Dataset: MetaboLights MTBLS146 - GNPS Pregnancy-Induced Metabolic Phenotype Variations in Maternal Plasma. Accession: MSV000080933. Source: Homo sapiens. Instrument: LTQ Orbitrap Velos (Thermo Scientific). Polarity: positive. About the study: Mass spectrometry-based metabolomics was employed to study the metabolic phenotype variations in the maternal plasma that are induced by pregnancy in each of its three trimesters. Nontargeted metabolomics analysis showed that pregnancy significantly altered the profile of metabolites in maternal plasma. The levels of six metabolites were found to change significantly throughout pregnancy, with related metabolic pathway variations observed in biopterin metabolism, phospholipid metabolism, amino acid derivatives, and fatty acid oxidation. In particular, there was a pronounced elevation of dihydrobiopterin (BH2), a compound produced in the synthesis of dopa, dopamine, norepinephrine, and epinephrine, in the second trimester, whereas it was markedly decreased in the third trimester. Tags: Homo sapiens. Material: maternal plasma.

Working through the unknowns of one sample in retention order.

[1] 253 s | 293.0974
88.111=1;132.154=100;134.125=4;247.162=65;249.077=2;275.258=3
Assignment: Ion formula probably C10H17N2O8+. Another ion of the same compound would help confirm this. Some main peaks are unassigned, so the spectrum may be mixed.

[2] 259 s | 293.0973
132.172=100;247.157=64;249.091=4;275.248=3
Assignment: Ion formula probably C10H17N2O8+. Another ion of the same compound would help confirm this. Some main peaks are unassigned, so the spectrum may be mixed.

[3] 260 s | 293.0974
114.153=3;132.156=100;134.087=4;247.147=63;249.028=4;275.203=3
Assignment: Ion formula probably C10H17N2O8+. Another ion of the same compound would help confirm this. Some main peaks are unassigned, so the spectrum may be mixed.

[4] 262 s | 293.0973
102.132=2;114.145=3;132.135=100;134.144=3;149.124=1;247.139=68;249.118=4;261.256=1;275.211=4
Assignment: Ion formula probably C10H17N2O8+. Another ion of the same compound would help confirm this. Some main peaks are unassigned, so the spectrum may be mixed.

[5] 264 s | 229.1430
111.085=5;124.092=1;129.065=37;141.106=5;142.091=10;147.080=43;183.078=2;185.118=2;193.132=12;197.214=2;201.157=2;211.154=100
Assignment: Ion formula probably C12H21O4+. A better scan would help confirm this. Some main peaks are unassigned, so the spectrum may be mixed.

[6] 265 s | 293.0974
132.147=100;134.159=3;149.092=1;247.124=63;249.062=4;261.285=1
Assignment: Ion formula probably C10H17N2O8+. Another ion of the same compound would help confirm this. Some main peaks are unassigned, so the spectrum may be mixed.

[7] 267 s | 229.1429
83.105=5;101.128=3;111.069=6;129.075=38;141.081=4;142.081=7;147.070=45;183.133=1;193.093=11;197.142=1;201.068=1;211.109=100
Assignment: Ion formula probably C12H21O4+. A better scan would help confirm this. Some main peaks are unassigned, so the spectrum may be mixed.

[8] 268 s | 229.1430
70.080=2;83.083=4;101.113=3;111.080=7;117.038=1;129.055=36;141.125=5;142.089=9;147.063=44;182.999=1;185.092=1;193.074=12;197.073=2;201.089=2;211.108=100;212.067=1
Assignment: The ion is C12H21O4+. A better scan would help confirm this. Some main peaks are unassigned, so the spectrum may be mixed.

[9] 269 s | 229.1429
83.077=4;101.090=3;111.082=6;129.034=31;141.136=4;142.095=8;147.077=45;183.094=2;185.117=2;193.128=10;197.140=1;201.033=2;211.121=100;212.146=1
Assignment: Ion formula probably C12H21O4+. A better scan would help confirm this. Some main peaks are unassigned, so the spectrum may be mixed.

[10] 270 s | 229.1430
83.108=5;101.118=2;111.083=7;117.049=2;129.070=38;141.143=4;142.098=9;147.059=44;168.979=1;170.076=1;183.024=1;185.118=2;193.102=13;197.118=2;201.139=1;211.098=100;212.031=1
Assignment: The ion is C12H21O4+. A better scan would help confirm this. Some main peaks are unassigned, so the spectrum may be mixed.

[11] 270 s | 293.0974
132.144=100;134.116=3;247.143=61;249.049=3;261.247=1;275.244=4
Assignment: Ion formula probably C10H17N2O8+. Another ion of the same compound would help confirm this. Some main peaks are unassigned, so the spectrum may be mixed.

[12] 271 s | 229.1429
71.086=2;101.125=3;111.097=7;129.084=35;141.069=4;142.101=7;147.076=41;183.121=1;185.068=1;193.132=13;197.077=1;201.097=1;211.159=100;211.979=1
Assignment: Ion formula probably C12H21O4+. A better scan would help confirm this. Some main peaks are unassigned, so the spectrum may be mixed.

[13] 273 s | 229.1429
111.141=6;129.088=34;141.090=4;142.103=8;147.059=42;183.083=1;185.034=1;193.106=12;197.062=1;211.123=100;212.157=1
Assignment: The ion is C12H21O4+. A better scan would help confirm this. Some main peaks are unassigned, so the spectrum may be mixed.

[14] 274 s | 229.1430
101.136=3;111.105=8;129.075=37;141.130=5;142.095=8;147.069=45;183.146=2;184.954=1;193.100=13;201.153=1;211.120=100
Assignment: The ion is C12H21O4+. A better scan would help confirm this. Some main peaks are unassigned, so the spectrum may be mixed.

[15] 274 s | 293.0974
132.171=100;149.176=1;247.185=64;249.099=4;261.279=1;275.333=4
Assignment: Ion formula probably C10H17N2O8+. Another ion of the same compound would help confirm this. Some main peaks are unassigned, so the spectrum may be mixed.

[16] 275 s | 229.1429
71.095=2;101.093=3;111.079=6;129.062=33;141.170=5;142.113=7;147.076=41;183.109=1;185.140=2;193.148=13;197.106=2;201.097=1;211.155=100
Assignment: Ion formula probably C12H21O4+. A better scan would help confirm this. Some main peaks are unassigned, so the spectrum may be mixed.

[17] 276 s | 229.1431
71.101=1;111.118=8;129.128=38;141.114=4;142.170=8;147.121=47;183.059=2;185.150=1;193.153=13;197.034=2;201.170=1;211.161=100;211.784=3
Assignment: Ion formula probably C12H21O4+. A better scan would help confirm this. Some main peaks are unassigned, so the spectrum may be mixed.

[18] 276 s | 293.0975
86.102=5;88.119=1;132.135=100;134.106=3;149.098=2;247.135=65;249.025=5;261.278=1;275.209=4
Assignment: Ion formula probably C10H17N2O8+. Another ion of the same compound would help confirm this. Some main peaks are unassigned, so the spectrum may be mixed.

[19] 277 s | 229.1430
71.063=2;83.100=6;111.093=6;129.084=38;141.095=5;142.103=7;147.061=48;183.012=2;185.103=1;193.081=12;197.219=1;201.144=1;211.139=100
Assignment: Ion formula probably C12H21O4+. A better scan would help confirm this. Some main peaks are unassigned, so the spectrum may be mixed.

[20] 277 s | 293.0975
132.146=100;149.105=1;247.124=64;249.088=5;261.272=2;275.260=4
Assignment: Ion formula probably C10H17N2O8+. Another ion of the same compound would help confirm this. Some main peaks are unassigned, so the spectrum may be mixed.

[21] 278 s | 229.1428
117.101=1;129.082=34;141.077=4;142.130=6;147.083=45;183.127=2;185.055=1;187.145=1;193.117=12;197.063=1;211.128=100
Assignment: Ion formula probably C12H21O4+. A better scan would help confirm this.

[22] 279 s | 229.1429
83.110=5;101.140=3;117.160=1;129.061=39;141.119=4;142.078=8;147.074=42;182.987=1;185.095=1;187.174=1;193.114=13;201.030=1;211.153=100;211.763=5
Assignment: Ion formula probably C12H21O4+. A better scan would help confirm this. Some main peaks are unassigned, so the spectrum may be mixed.
